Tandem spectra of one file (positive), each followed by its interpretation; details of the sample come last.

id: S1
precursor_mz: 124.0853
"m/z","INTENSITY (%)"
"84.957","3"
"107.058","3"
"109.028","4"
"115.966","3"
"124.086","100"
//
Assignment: Likely inorganic or metal-containing ion. This scan alone may not settle the call. It comes off at 583 s.

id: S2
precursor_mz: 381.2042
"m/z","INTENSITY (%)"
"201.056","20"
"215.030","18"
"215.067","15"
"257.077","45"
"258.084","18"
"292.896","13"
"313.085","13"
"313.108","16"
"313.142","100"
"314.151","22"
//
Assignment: Tentative composition C24H29O4+. This scan alone may not settle the call. Some main peaks are unassigned, so the spectrum may be mixed. It comes off at 561 s.

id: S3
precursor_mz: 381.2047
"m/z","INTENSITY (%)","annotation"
"201.052","5",""
"214.062","4",""
"215.032","8","C12H7O4+"
"245.075","8",""
"257.077","6",""
"313.142","100","C19H21O4+ (loss of C5H8)"
"314.145","21",""
"322.399","4",""
"352.881","4",""
"381.201","11",""
//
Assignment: Tentative composition C24H29O4+. This scan alone may not settle the call. It comes off at 559 s.
Ranked candidates for C24H28O4 [M+H]+: Ponfolin, C=CC(C)(C)Oc1c2c(c(C(C)(C)C=C)c3oc(=O)ccc13)OC(C)(C)C=C2 (14%) | other (86%)

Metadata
Organism: Citrus sinensis
MS platform: maXis 4G
Preparation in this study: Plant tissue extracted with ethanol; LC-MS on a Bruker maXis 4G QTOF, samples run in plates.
Strain: Temple
Genotype: rootstock: Cleopatra Mandarin
Material: Leaf
Hlb disease rating: 3.5
Project: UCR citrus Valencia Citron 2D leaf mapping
